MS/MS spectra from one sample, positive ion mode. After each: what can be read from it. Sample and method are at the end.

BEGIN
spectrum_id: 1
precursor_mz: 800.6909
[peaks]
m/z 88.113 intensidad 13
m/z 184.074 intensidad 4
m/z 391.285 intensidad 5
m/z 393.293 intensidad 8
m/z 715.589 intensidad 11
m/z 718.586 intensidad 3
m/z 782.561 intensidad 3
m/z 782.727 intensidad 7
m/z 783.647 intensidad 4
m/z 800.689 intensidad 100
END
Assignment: Small ions: 88.113 C5H14N+. Eluted at 9.1 min.

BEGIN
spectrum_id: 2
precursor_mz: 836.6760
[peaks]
m/z 491.412 intensidad 13 = C31H55O4+
m/z 517.425 intensidad 11 = C33H57O4+
m/z 523.471 intensidad 57 = C33H63O4+
m/z 537.449 intensidad 51 = C33H61O5+
m/z 549.487 intensidad 31 = C35H65O4+
m/z 563.468 intensidad 100 = C35H63O5+
m/z 565.482 intensidad 19 = C35H65O5+
m/z 577.519 intensidad 16 = C37H69O4+
m/z 591.499 intensidad 63 = C37H67O5+
m/z 819.711 intensidad 25
END
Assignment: Ion formula probably C53H90NO6+. Eluted at 9.1 min.

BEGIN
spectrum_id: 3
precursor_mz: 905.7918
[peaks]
m/z 88.112 intensidad 59 = C5H14N+
m/z 576.507 intensidad 57
m/z 577.521 intensidad 100 = C37H69O4+
m/z 603.522 intensidad 71 = C35H71O7+
m/z 606.518 intensidad 93
m/z 632.536 intensidad 80
m/z 820.644 intensidad 87
m/z 820.672 intensidad 56
m/z 845.623 intensidad 90
m/z 845.657 intensidad 65
END
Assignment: Ion formula probably C55H105N2O7+. Another ion of the same compound would help confirm this. (p = 0.66). Eluted at 9.6 min.

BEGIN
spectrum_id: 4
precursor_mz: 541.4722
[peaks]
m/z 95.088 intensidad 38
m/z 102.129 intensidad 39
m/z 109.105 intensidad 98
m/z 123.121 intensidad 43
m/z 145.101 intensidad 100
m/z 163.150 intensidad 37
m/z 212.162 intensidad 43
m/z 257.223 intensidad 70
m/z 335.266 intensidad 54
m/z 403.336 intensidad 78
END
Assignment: Ion formula probably C40H61+. This scan alone may not settle the call. Eluted at 9.6 min.

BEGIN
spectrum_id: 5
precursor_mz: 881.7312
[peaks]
m/z 59.064 intensidad 3
m/z 575.511 intensidad 1
m/z 576.504 intensidad 1
m/z 579.535 intensidad 3 = C37H71O4+
m/z 603.497 intensidad 2 = C38H67O5+
m/z 796.645 intensidad 20 = C50H86NO6+ loss of C5H11N
m/z 821.660 intensidad 4
m/z 823.654 intensidad 1 = C51H87N2O6+ loss of C4H10
m/z 823.690 intensidad 1 = C52H91N2O5+ loss of C3H6O
m/z 881.729 intensidad 100 = C55H97N2O6+ (precursor)
END
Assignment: Ion formula probably C55H97N2O6+. Another ion of the same compound would help confirm this. (p = 0.57). Eluted at 9.6 min.

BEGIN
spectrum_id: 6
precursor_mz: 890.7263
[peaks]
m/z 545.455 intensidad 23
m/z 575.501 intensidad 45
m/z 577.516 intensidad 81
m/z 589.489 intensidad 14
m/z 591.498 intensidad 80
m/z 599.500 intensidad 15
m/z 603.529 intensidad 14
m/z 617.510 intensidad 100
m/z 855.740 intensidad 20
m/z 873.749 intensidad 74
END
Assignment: Ion formula C57H96NO6+; adduct and structure open. This scan alone may not settle the call. Eluted at 9.7 min.

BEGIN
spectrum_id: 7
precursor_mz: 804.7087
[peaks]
m/z 505.425 intensidad 6 = C32H57O4+
m/z 507.439 intensidad 10 = C32H59O4+
m/z 509.454 intensidad 14
m/z 545.454 intensidad 9 = C35H61O4+
m/z 547.471 intensidad 14 = C35H63O4+
m/z 559.468 intensidad 11
m/z 575.504 intensidad 6 = C37H67O4+
m/z 603.534 intensidad 6 = C39H71O4+
m/z 787.677 intensidad 5
m/z 804.707 intensidad 100 = C50H94NO6+ (precursor)
END
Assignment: Ion formula C50H94NO6+; adduct and structure open. Class: Glycerolipids. (p = 0.98). Eluted at 9.8 min.

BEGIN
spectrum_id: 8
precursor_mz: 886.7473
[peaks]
m/z 88.113 intensidad 4
m/z 551.509 intensidad 3 = C38H65NO+•
m/z 575.503 intensidad 16 = C37H67O4+
m/z 577.515 intensidad 26
m/z 599.503 intensidad 6 = C39H67O4+
m/z 601.518 intensidad 4 = C39H69O4+
m/z 603.521 intensidad 2 = C35H71O7+
m/z 613.484 intensidad 2 = C39H65O5+
m/z 869.720 intensidad 11 = C55H97O7+ loss of NH3
m/z 886.746 intensidad 100 = C55H100NO7+ (precursor)
END
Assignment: Ion formula C55H100NO7+; adduct and structure open. Class: Glycerolipids. (p = 0.98). Eluted at 9.8 min.

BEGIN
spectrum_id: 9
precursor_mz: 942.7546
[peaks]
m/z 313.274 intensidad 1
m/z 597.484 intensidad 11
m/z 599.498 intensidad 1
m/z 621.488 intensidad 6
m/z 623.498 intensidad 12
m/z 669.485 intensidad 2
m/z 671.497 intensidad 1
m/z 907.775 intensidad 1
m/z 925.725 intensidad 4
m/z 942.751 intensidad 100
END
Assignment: Ion formula C61H100NO6+; adduct and structure open. This scan alone may not settle the call. Eluted at 9.8 min.

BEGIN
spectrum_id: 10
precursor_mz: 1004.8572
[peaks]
m/z 60.082 intensidad 1
m/z 102.128 intensidad 21
m/z 599.506 intensidad 1 = C39H67O4+
m/z 600.503 intensidad 2 = C38H66NO4+
m/z 919.721 intensidad 2
m/z 970.779 intensidad 1
m/z 1004.862 intensidad 100 = C65H114NO6+ (precursor)
END
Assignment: Ion formula probably C65H114NO6+. This scan alone may not settle the call. (p = 0.88). Eluted at 10.0 min.

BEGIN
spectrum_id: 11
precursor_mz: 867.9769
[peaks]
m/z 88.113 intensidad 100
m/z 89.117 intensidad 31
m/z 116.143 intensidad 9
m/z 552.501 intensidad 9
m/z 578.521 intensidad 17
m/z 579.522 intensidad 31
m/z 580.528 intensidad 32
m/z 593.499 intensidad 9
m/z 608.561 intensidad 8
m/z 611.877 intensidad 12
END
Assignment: Small ions: 116.143 C7H18N+, 88.113 C5H14N+. Eluted at 10.0 min.

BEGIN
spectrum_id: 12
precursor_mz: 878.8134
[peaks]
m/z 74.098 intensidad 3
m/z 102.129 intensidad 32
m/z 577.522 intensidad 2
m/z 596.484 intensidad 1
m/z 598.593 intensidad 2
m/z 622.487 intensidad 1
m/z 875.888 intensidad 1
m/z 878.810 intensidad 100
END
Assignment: Small ions: 102.129 C6H16N+, 74.098 C4H12N+. Eluted at 10.1 min.

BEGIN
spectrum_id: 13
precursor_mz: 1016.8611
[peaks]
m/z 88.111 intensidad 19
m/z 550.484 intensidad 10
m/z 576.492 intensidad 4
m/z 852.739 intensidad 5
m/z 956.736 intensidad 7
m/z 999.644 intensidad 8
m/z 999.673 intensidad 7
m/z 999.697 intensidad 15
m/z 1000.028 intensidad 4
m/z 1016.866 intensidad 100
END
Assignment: Ion formula probably C66H114NO6+. Eluted at 10.1 min.

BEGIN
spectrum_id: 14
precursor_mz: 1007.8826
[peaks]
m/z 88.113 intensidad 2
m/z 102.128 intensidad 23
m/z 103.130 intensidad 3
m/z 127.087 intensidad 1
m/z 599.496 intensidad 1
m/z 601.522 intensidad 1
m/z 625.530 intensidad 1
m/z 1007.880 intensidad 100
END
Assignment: Small ions: 127.087 C6H11N2O+, 102.128 C6H16N+, 88.113 C5H14N+. Eluted at 10.2 min.

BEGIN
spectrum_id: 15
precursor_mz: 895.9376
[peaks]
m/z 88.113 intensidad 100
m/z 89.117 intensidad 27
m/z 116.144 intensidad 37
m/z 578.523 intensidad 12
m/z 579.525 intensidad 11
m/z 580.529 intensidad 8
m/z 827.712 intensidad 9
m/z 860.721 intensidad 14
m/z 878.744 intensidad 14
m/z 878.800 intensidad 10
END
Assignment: Small ions: 116.144 C7H18N+, 88.113 C5H14N+. Eluted at 10.3 min.

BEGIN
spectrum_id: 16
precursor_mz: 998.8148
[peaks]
m/z 88.113 intensidad 3
m/z 116.144 intensidad 4
m/z 651.533 intensidad 11 = C43H71O4+
m/z 652.524 intensidad 3 = C46H68O2+•
m/z 653.547 intensidad 3 = C43H73O4+
m/z 653.565 intensidad 7 = C47H73O+
m/z 853.737 intensidad 6 = C58H95NO3+•
m/z 854.725 intensidad 2 = C54H96NO6+
m/z 981.821 intensidad 6 = C65H107NO5+•
m/z 998.815 intensidad 100 = C65H108NO6+ (precursor)
END
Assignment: Ion formula probably C65H108NO6+. Class: Glycerolipids. (p = 0.84). Eluted at 10.3 min.

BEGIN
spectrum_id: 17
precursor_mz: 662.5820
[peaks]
m/z 241.199 intensidad 5
m/z 365.312 intensidad 16
m/z 365.325 intensidad 12
m/z 367.335 intensidad 34 = C27H43+
m/z 369.354 intensidad 100 = C27H45+
m/z 662.585 intensidad 34 = C45H76NO2+ (precursor)
END
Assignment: A weak lead: CE 18:4, C45H72O2, [M+NH4]+. (p = 0.66). Eluted at 10.3 min.

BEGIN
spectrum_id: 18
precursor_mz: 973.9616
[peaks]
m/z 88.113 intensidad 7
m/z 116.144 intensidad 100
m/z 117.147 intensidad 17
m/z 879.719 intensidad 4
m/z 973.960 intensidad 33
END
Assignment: Small ions: 116.144 C7H18N+, 88.113 C5H14N+. Eluted at 10.3 min.

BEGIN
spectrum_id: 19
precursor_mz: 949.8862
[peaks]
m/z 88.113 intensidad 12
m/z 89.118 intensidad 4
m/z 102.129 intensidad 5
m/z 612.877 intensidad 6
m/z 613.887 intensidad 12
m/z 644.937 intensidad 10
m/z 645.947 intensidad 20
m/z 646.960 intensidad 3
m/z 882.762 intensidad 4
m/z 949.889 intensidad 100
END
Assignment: Small ions: 102.129 C6H16N+, 88.113 C5H14N+. Eluted at 10.6 min.

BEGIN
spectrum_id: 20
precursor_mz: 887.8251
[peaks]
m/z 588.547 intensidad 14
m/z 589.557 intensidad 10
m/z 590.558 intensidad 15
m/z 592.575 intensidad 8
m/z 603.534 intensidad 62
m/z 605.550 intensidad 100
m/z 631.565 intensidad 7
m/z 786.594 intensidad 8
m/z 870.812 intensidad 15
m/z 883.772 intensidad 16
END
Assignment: Ion formula probably C57H108NO5+. The selected precursor is its M+1 isotope peak. (p = 0.52). Eluted at 10.8 min.

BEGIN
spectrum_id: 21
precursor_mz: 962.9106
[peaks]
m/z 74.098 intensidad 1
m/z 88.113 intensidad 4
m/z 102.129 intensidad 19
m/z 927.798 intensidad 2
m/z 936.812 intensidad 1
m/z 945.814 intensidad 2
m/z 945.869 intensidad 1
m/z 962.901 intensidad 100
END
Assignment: Small ions: 102.129 C6H16N+, 88.113 C5H14N+. Eluted at 10.8 min.

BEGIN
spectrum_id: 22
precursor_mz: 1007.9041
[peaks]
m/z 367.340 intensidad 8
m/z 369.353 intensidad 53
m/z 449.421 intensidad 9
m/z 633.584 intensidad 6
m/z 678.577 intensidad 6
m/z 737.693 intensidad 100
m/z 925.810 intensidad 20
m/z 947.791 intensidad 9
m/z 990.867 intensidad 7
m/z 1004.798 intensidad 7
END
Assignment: Ion formula probably C64H120NaO6+. Another ion of the same compound would help confirm this. Eluted at 11.1 min.

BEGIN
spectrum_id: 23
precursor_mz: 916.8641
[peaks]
m/z 573.481 intensidad 8
m/z 575.498 intensidad 8
m/z 601.518 intensidad 14
m/z 617.587 intensidad 62 = C41H77O3+
m/z 619.603 intensidad 100 = C41H79O3+
m/z 621.627 intensidad 8
m/z 635.598 intensidad 7 = C41H79O4+
m/z 643.605 intensidad 39 = C43H79O3+
m/z 645.617 intensidad 35 = C43H81O3+
m/z 899.842 intensidad 36 = C59H111O5+ loss of NH3
END
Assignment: Ion formula probably C59H114NO5+. Eluted at 11.2 min.

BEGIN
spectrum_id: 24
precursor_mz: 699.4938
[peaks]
m/z 579.535 intensidad 20 = C35H72NaO4+
m/z 601.517 intensidad 26 = C37H70NaO4+ loss of H3PO4
m/z 699.493 intensidad 100 = C37H73NaO8P+ (precursor)
END
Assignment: Ion C37H73NaO8P+, likely [M+Na]+ of C37H73O8P; structure open. Class: Glycerophospholipids. (p = 0.80). Eluted at 12.4 min.

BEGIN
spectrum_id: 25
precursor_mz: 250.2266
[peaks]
m/z 88.113 intensidad 4 = C5H14N+
m/z 123.081 intensidad 4
m/z 124.087 intensidad 33 = C6H10N3+
m/z 125.106 intensidad 5
m/z 166.134 intensidad 47 = C9H16N3+ loss of C6H12
m/z 167.154 intensidad 8 = C10H19N2+ loss of C5H9N
m/z 208.109 intensidad 4
m/z 208.142 intensidad 4
m/z 208.181 intensidad 55 = C12H22N3+ loss of C3H6
m/z 250.228 intensidad 100 = C15H28N3+ (precursor)
END
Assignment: Ion C15H28N3+, likely [M+H]+ of C15H27N3; structure open. (p = 0.73). Eluted at 12.6 min.

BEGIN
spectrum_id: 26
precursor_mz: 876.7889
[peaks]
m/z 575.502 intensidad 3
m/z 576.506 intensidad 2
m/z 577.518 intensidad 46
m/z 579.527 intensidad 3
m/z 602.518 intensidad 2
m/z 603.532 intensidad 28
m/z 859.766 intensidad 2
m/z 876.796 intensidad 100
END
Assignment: Ion formula probably C55H104NO6+. Eluted at 12.7 min.

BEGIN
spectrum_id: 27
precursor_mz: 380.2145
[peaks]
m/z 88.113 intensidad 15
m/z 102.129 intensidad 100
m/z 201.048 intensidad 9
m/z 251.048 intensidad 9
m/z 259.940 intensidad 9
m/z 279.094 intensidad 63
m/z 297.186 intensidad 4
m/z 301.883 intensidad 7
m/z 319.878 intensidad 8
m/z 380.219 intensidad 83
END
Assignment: Small ions: 102.129 C6H16N+, 88.113 C5H14N+. Eluted at 13.5 min.

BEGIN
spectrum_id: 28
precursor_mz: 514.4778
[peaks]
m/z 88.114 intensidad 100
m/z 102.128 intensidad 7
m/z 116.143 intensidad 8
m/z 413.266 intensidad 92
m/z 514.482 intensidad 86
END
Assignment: Small ions: 116.143 C7H18N+, 102.128 C6H16N+. Eluted at 13.9 min.

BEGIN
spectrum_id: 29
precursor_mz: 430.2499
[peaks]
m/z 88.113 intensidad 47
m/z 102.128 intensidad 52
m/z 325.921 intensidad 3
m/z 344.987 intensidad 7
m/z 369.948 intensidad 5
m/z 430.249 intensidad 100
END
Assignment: Ranked ion formulas (unconfirmed): C25H37NO3P+ (score 0.11, explains 47%). Small ions: 102.128 C6H16N+, 88.113 C5H14N+. Eluted at 14.0 min.

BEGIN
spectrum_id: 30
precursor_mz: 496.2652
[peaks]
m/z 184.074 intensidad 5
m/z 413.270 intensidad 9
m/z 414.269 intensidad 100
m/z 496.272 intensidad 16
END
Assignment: Ranked ion formulas (unconfirmed): C22H43NO9P+ (score 0.13, explains 80%). Eluted at 14.0 min.

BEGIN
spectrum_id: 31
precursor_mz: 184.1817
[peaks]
m/z 59.064 intensidad 9
m/z 84.083 intensidad 17
m/z 100.047 intensidad 4
m/z 101.108 intensidad 56 = C5H13N2+ loss of C5H9N
m/z 125.109 intensidad 8
m/z 142.068 intensidad 5
m/z 142.085 intensidad 4
m/z 142.102 intensidad 5
m/z 165.968 intensidad 5
m/z 184.180 intensidad 100 = C10H22N3+ (precursor)
END
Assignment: Ion formula probably C10H22N3+. This scan alone may not settle the call. (p = 0.75). Eluted at 14.7 min.

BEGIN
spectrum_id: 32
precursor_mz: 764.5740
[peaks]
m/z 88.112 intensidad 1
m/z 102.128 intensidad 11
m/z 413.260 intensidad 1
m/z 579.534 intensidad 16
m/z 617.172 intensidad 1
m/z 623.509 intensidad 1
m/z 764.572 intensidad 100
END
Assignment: Small ions: 102.128 C6H16N+, 88.112 C5H14N+. Eluted at 15.2 min.

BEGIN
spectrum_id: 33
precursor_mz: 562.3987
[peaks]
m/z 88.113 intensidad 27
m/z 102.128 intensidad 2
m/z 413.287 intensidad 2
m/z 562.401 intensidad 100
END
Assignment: Small ions: 102.128 C6H16N+, 88.113 C5H14N+. Eluted at 15.4 min.

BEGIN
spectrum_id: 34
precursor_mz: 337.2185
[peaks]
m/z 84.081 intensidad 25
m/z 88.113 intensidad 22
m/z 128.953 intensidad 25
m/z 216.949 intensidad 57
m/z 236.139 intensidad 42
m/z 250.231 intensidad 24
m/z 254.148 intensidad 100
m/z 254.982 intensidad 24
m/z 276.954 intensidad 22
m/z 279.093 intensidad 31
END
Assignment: Small ions: 88.113 C5H14N+, 84.081 C5H10N+. Possible markers: 84.081 (lysine or pipecolate immonium). Eluted at 15.8 min.

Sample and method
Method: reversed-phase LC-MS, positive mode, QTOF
Run type: pooled QC
Dataset: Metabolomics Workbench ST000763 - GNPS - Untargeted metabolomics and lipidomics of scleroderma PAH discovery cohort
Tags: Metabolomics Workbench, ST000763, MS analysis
